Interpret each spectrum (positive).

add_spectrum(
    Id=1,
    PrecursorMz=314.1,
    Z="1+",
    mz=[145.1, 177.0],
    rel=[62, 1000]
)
Tentative composition C18H20NO4+. This scan alone may not settle the call. Elutes at 1573 s. CE 35.

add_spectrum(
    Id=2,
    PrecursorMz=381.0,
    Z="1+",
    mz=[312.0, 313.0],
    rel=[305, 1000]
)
Reads as inorganic or metal-containing ion. This scan alone may not settle the call. (p = 0.78). Elutes at 1589 s. CE 35.

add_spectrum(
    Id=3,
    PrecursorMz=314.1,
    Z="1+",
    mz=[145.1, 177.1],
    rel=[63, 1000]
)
Tentative composition C18H20NO4+. This scan alone may not settle the call. Elutes at 1575 s. CE 35.

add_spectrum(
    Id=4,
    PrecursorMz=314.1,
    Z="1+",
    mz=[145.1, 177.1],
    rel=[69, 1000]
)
Tentative composition C18H20NO4+. This scan alone may not settle the call. Elutes at 1567 s. CE 35.

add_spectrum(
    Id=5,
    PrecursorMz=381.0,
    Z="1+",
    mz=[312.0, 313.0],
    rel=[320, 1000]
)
Reads as inorganic or metal-containing ion. This scan alone may not settle the call. (p = 0.78). Elutes at 1596 s. CE 35.

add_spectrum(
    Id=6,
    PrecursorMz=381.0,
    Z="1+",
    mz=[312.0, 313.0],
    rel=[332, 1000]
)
Reads as inorganic or metal-containing ion. This scan alone may not settle the call. (p = 0.78). Elutes at 1598 s. CE 35.

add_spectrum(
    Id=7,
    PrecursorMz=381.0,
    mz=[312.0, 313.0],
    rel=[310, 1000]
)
Reads as inorganic or metal-containing ion. This scan alone may not settle the call. (p = 0.78). Elutes at 1602 s. CE 35.

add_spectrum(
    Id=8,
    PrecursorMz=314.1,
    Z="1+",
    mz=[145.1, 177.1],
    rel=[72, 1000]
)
Tentative composition C18H20NO4+. Elutes at 1571 s. CE 35.

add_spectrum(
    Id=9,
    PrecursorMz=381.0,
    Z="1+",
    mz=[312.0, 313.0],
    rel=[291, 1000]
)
Reads as inorganic or metal-containing ion. This scan alone may not settle the call. (p = 0.78). Elutes at 1605 s. CE 35.

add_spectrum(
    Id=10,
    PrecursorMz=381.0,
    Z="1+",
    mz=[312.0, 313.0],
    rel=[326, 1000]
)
Reads as inorganic or metal-containing ion. This scan alone may not settle the call. (p = 0.78). Elutes at 1564 s. CE 35.

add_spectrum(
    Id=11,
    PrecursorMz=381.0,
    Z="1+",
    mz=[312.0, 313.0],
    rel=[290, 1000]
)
Reads as inorganic or metal-containing ion. This scan alone may not settle the call. (p = 0.78). Elutes at 1584 s. CE 35.

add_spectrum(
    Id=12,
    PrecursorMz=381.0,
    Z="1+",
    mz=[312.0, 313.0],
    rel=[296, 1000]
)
Reads as inorganic or metal-containing ion. This scan alone may not settle the call. (p = 0.78). Elutes at 1566 s. CE 35.

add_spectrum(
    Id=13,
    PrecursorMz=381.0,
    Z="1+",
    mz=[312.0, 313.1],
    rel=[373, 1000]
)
Reads as inorganic or metal-containing ion. This scan alone may not settle the call. (p = 0.78). Elutes at 1588 s. CE 35.

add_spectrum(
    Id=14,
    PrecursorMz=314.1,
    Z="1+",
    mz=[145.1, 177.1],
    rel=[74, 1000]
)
Tentative composition C18H20NO4+. This scan alone may not settle the call. Elutes at 1569 s. CE 35.

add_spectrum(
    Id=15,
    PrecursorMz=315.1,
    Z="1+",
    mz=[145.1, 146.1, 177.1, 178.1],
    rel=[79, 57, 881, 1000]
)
Tentative composition C18H20NO4+. What was isolated is the M+1 isotope of that ion. Elutes at 1571 s. CE 35.

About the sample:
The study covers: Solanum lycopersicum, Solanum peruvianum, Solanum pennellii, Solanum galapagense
MS platform: LTQ-FT (Thermo Fisher Scientific)
Sample: organism: Solanum peruvianum; cultivar: LA0372; tissue: fruit
Data set: Comparison of fruit metabolites among tomato varieties 2
Accession: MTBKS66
